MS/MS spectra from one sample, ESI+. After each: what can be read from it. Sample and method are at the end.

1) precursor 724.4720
177.1125 : 12% / 133.0862 : 47% /
102.0677 : 6% / 89.0599 : 100% C4H9O2+ /
87.0443 : 24% C4H7O2+ / 80.0547 : 7% /
73.0652 : 8% C4H9O+ / 73.0288 : 12% C3H5O2+ /
71.0860 : 6% C5H11+ / 57.0704 : 9% C4H9+
Result: Tentative composition C32H70NO16+. Observed at 6.3 min.
Chance of each structure for C32H66O16 [M+NH4]+: OCCOCCOCCOCCOCCOCCOCCOCCCCOCCOCCOCCOCCOCCOCCOCCO (in silico) (0.11); CCOCCOCCOCCOCCOCCOCCOCCOCCOCCOCCOCCOCCOCCOCCOCCO (0.04); other (0.85)

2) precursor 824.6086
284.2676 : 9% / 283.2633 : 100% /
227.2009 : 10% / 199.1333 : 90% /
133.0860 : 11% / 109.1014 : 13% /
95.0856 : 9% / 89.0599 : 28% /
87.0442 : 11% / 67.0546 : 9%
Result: By mass alone: 109.1014 C8H13+, 95.0856 C7H11+, 89.0599 C4H9O2+, 87.0442 C4H7O2+, 67.0546 C5H7+. Often a marker: 89.0599 (polyethylene glycol unit); isomers are possible. Observed at 9.1 min.

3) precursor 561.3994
561.4006 : 85% C28H58NaO9+ precursor / 323.2579 : 88% /
133.0861 : 46% / 95.0856 : 18% C7H11+ /
89.0599 : 100% C4H9O2+ / 87.0442 : 27% C4H7O2+ /
81.0701 : 18% C6H9+ / 73.0287 : 41% C3H5O2+ /
71.0860 : 18% C5H11+ / 57.0704 : 19% C4H9+
Result: C28H58NaO9+; most likely C28H58O9 as [M+Na]+. No structure assigned. Another ion of the same compound would help confirm this. Observed at 7.0 min.

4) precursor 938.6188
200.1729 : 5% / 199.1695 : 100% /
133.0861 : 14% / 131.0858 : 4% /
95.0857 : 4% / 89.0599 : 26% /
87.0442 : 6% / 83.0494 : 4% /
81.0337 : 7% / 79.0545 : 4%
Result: By mass alone: 89.0599 C4H9O2+, 87.0442 C4H7O2+, 81.0337 C5H5O+. Often a marker: 89.0599 (polyethylene glycol unit); isomers are possible. Observed at 6.0 min.

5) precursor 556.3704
172.1416 : 3% / 171.1382 : 100% C10H19O2+ /
133.0861 : 5% / 131.0340 : 2% /
93.0701 : 2% / 89.0598 : 11% C4H9O2+ /
87.0442 : 50% C4H7O2+ / 85.1013 : 2% /
81.0701 : 2% / 57.0704 : 4% C4H9+
Result: C26H54NO11+; most likely C26H50O11 as [M+NH4]+. No structure assigned. Observed at 5.9 min.
Chance of each structure for C26H50O11 [M+NH4]+: CCCCCCCC(=O)OCCOCCOCCOCCOCCOCCOCCOCCOC(C)=O (0.49); other (0.51)

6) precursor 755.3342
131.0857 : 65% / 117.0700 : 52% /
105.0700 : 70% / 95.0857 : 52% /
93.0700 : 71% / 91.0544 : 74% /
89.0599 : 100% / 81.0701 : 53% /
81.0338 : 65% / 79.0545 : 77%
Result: Tentative formulas, best first: C33H55O19+, score 0.82; C44H52O9P+, score 0.08. The first would be C33H54O19 as [M+H]+. Assuming C33H55O19+: assigned ions: 131.0857 C10H11+, 117.0700 C9H9+, 105.0700 C8H9+, 95.0857 C7H11+, 93.0700 C7H9+, 91.0544 C7H7+, 89.0599 C4H9O2+, 81.0701 C6H9+, 81.0338 C5H5O+, 79.0545 C6H7+. Observed at 6.2 min.

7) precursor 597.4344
597.4343 : 100% C32H62NaO8+ precursor / 227.2012 : 17% C14H27O2+ /
173.1538 : 7% C10H21O2+ / 133.0854 : 2% /
120.9576 : 2% / 117.0912 : 3% C6H13O2+ /
115.1118 : 2% C7H15O+ / 89.0600 : 2% /
59.0497 : 45% C3H7O+ / 57.0703 : 4% C4H9+
Result: C32H62NaO8+; most likely C32H62O8 as [M+Na]+. No structure assigned. Another ion of the same compound would help confirm this. Observed at 9.4 min.

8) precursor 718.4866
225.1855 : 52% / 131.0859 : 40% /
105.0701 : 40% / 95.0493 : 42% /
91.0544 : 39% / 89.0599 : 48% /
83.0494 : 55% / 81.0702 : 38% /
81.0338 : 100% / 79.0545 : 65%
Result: Tentative formulas, best first: C41H68NO9+, score 0.19. By mass alone: 131.0859 C10H11+, 105.0701 C8H9+, 95.0493 C6H7O+, 91.0544 C7H7+, 89.0599 C4H9O2+, 83.0494 C5H7O+, 81.0702 C6H9+, 81.0338 C5H5O+, 79.0545 C6H7+. Often a marker: 91.0544 (benzyl or tropylium), 89.0599 (polyethylene glycol unit); isomers are possible. Observed at 5.0 min.

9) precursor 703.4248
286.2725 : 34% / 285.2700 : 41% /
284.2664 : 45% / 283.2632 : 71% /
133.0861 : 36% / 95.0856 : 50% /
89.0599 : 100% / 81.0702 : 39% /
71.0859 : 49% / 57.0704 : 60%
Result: By mass alone: 95.0856 C7H11+, 89.0599 C4H9O2+, 81.0702 C6H9+, 71.0859 C5H11+, 57.0704 C4H9+. Often a marker: 89.0599 (polyethylene glycol unit); isomers are possible. Observed at 8.1 min.

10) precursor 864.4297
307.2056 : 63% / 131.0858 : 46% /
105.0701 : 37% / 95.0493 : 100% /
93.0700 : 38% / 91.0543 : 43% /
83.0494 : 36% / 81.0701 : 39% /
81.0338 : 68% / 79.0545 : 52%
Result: By mass alone: 131.0858 C10H11+, 105.0701 C8H9+, 95.0493 C6H7O+, 93.0700 C7H9+, 91.0543 C7H7+, 83.0494 C5H7O+, 81.0701 C6H9+, 81.0338 C5H5O+, 79.0545 C6H7+. Often a marker: 91.0543 (benzyl or tropylium); isomers are possible. Observed at 5.9 min.

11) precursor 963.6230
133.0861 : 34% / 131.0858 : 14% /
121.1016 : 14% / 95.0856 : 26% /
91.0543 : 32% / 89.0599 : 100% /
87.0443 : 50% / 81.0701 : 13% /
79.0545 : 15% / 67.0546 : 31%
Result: By mass alone: 131.0858 C10H11+, 121.1016 C9H13+, 95.0856 C7H11+, 91.0543 C7H7+, 89.0599 C4H9O2+, 87.0443 C4H7O2+, 81.0701 C6H9+, 79.0545 C6H7+, 67.0546 C5H7+. Often a marker: 91.0543 (benzyl or tropylium), 89.0599 (polyethylene glycol unit); isomers are possible. Observed at 9.1 min.

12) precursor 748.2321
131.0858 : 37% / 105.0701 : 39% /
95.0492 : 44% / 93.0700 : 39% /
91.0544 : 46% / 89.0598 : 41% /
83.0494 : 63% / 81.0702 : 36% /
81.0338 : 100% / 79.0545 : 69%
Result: Tentative formulas, best first: C31H42NO20+, score 0.13. By mass alone: 131.0858 C10H11+, 105.0701 C8H9+, 95.0492 C6H7O+, 93.0700 C7H9+, 91.0544 C7H7+, 89.0598 C4H9O2+, 83.0494 C5H7O+, 81.0702 C6H9+, 81.0338 C5H5O+, 79.0545 C6H7+. Often a marker: 91.0544 (benzyl or tropylium), 89.0598 (polyethylene glycol unit); isomers are possible. Observed at 5.2 min.

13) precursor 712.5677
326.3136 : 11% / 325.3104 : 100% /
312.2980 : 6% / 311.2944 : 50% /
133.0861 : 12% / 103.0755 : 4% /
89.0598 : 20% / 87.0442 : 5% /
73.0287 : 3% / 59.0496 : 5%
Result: By mass alone: 89.0598 C4H9O2+, 59.0496 C3H7O+. Often a marker: 89.0598 (polyethylene glycol unit); isomers are possible. Observed at 9.1 min.

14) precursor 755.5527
298.2820 : 10% / 297.2788 : 100% C19H37O2+ /
283.2635 : 17% C18H35O2+ / 133.0862 : 14% /
95.0857 : 4% C7H11+ / 89.0599 : 31% C4H9O2+ /
87.0443 : 6% C4H7O2+ / 81.0702 : 4% C6H9+ /
73.0288 : 9% C3H5O2+ / 57.0704 : 4% C4H9+
Result: Tentative composition C39H79O13+. Another ion of the same compound would help confirm this. Observed at 8.5 min.

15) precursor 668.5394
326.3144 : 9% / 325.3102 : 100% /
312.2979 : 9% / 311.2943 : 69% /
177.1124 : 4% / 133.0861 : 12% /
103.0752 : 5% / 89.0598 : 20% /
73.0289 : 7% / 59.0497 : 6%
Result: Tentative composition C36H75O10+. Likely class: Organooxygen compounds. What was isolated is the M+1 isotope of that ion. Observed at 9.1 min.

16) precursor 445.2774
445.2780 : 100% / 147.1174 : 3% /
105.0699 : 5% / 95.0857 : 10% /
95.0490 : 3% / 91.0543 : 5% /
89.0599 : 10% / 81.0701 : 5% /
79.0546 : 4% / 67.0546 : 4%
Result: By mass alone: 147.1174 C11H15+, 105.0699 C8H9+, 95.0857 C7H11+, 95.0490 C6H7O+, 91.0543 C7H7+, 89.0599 C4H9O2+, 81.0701 C6H9+, 79.0546 C6H7+, 67.0546 C5H7+. Often a marker: 91.0543 (benzyl or tropylium), 89.0599 (polyethylene glycol unit); isomers are possible. Observed at 5.6 min.

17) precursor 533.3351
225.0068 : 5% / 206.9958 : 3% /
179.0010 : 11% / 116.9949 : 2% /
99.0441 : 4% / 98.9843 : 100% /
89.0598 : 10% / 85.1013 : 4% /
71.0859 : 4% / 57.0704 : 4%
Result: Tentative formulas, best first: C26H50N2O7P+, score 0.29. By mass alone: 89.0598 C4H9O2+. Observed at 5.5 min.

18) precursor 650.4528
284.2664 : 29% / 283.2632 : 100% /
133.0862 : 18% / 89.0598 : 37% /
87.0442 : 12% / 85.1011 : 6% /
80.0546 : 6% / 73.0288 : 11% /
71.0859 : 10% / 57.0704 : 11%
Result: By mass alone: 89.0598 C4H9O2+, 87.0442 C4H7O2+, 85.1011 C6H13+, 73.0288 C3H5O2+, 71.0859 C5H11+, 57.0704 C4H9+. Often a marker: 89.0598 (polyethylene glycol unit); isomers are possible. Observed at 8.2 min.

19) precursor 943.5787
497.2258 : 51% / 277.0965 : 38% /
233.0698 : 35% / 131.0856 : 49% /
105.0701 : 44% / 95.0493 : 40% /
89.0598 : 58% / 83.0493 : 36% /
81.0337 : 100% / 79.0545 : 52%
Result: By mass alone: 131.0856 C10H11+, 105.0701 C8H9+, 95.0493 C6H7O+, 89.0598 C4H9O2+, 83.0493 C5H7O+, 81.0337 C5H5O+, 79.0545 C6H7+. Often a marker: 89.0598 (polyethylene glycol unit); isomers are possible. Observed at 6.0 min.

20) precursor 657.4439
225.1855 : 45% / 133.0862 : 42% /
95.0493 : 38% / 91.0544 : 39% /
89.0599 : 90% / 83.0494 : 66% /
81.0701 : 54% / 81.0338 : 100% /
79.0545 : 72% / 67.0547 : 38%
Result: Tentative formulas, best first: C32H65O13+, score 0.24. By mass alone: 95.0493 C6H7O+, 91.0544 C7H7+, 89.0599 C4H9O2+, 83.0494 C5H7O+, 81.0701 C6H9+, 81.0338 C5H5O+, 79.0545 C6H7+, 67.0547 C5H7+. Often a marker: 91.0544 (benzyl or tropylium), 89.0599 (polyethylene glycol unit); isomers are possible. Observed at 5.0 min.

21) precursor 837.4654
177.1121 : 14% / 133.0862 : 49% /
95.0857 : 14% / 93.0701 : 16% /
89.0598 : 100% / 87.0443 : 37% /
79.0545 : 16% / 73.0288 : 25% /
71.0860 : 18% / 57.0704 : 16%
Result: By mass alone: 95.0857 C7H11+, 93.0701 C7H9+, 89.0598 C4H9O2+, 87.0443 C4H7O2+, 79.0545 C6H7+, 73.0288 C3H5O2+, 71.0860 C5H11+, 57.0704 C4H9+. Often a marker: 89.0598 (polyethylene glycol unit); isomers are possible. Observed at 7.6 min.

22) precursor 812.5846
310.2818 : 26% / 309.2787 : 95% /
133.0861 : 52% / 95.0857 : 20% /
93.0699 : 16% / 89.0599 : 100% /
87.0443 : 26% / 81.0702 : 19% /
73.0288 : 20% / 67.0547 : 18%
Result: By mass alone: 95.0857 C7H11+, 93.0699 C7H9+, 89.0599 C4H9O2+, 87.0443 C4H7O2+, 81.0702 C6H9+, 73.0288 C3H5O2+, 67.0547 C5H7+. Often a marker: 89.0599 (polyethylene glycol unit); isomers are possible. Observed at 8.3 min.

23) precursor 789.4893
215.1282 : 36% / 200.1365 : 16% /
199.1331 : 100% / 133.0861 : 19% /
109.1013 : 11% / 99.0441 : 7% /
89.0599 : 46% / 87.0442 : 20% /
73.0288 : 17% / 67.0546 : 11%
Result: By mass alone: 109.1013 C8H13+, 99.0441 C5H7O2+, 89.0599 C4H9O2+, 87.0442 C4H7O2+, 73.0288 C3H5O2+, 67.0546 C5H7+. Often a marker: 89.0599 (polyethylene glycol unit); isomers are possible. Observed at 7.5 min.

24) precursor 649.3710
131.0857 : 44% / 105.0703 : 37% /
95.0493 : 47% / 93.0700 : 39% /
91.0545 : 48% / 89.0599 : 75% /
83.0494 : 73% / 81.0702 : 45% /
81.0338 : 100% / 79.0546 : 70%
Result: Tentative formulas, best first: C32H58O11P+, score 0.30; C39H53O8+, score 0.14; C37H54NaO8+, score 0.11. By mass alone: 131.0857 C10H11+, 105.0703 C8H9+, 95.0493 C6H7O+, 93.0700 C7H9+, 91.0545 C7H7+, 89.0599 C4H9O2+, 83.0494 C5H7O+, 81.0702 C6H9+, 81.0338 C5H5O+, 79.0546 C6H7+. Often a marker: 91.0545 (benzyl or tropylium), 89.0599 (polyethylene glycol unit); isomers are possible. Observed at 4.9 min.

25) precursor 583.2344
143.0858 : 54% C11H11+ / 133.0861 : 48% /
95.0493 : 59% C6H7O+ / 91.0544 : 44% C7H7+ /
89.0599 : 100% C4H9O2+ / 83.0494 : 64% C5H7O+ /
81.0701 : 40% C6H9+ / 81.0337 : 70% C5H5O+ /
79.0545 : 60% C6H7+ / 73.0288 : 39% C3H5O2+
Result: Tentative composition C26H40NaO13+. This scan alone may not settle the call. Observed at 4.7 min.

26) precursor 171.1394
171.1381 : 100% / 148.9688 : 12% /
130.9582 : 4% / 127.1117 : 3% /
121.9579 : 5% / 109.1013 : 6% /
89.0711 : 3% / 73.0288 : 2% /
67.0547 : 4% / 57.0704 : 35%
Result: By mass alone: 127.1117 C8H15O+, 109.1013 C8H13+, 73.0288 C3H5O2+, 67.0547 C5H7+, 57.0704 C4H9+. Observed at 7.8 min.

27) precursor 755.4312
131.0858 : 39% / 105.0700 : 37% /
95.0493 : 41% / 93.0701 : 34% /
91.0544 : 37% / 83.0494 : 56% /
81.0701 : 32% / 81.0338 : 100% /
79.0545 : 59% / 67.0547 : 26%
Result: By mass alone: 131.0858 C10H11+, 105.0700 C8H9+, 95.0493 C6H7O+, 93.0701 C7H9+, 91.0544 C7H7+, 83.0494 C5H7O+, 81.0701 C6H9+, 81.0338 C5H5O+, 79.0545 C6H7+, 67.0547 C5H7+. Often a marker: 91.0544 (benzyl or tropylium); isomers are possible. Observed at 4.7 min.

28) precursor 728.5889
177.1123 : 13% / 133.0861 : 45% /
117.0912 : 7% C6H13O2+ / 97.1014 : 7% C7H13+ /
89.0599 : 100% / 87.0442 : 9% C4H7O2+ /
85.1014 : 18% C6H13+ / 73.0651 : 9% C4H9O+ /
71.0859 : 23% C5H11+ / 57.0704 : 24% C4H9+
Result: [M+NH4]+ of C38H78O11; a weak lead is CCCCCCCCCCCCCCCCCCOCCOCCOCCOCCOCCOCCOCCOCCOCCOCCO or something close to it. Likely class: Organooxygen compounds. Observed at 9.2 min.
Chance of each structure for C38H78O11 [M+NH4]+: CCCCCCCCCCCCCCCCCCOCCOCCOCCOCCOCCOCCOCCOCCOCCOCCO (0.50); other (0.50)

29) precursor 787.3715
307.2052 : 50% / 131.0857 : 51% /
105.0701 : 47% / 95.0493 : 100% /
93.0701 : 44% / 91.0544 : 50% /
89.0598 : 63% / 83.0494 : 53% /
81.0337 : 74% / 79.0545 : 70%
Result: By mass alone: 131.0857 C10H11+, 105.0701 C8H9+, 95.0493 C6H7O+, 93.0701 C7H9+, 91.0544 C7H7+, 89.0598 C4H9O2+, 83.0494 C5H7O+, 81.0337 C5H5O+, 79.0545 C6H7+. Often a marker: 91.0544 (benzyl or tropylium), 89.0598 (polyethylene glycol unit); isomers are possible. Observed at 5.9 min.

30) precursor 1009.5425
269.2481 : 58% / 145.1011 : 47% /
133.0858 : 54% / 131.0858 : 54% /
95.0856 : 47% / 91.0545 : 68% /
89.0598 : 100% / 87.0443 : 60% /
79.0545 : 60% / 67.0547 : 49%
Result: By mass alone: 145.1011 C11H13+, 131.0858 C10H11+, 95.0856 C7H11+, 91.0545 C7H7+, 89.0598 C4H9O2+, 87.0443 C4H7O2+, 79.0545 C6H7+, 67.0547 C5H7+. Often a marker: 91.0545 (benzyl or tropylium), 89.0598 (polyethylene glycol unit); isomers are possible. Observed at 7.6 min.

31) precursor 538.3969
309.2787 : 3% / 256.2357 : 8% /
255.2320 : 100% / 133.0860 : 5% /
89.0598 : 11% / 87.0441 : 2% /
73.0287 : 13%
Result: Tentative formulas, best first: C27H56NO9+, score 0.12. By mass alone: 89.0598 C4H9O2+, 73.0287 C3H5O2+. Observed at 8.1 min.

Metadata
Acquired on: Q Exactive
Method: C18 RP-UHPLC Q Exactive positive
Run type: blank
Title: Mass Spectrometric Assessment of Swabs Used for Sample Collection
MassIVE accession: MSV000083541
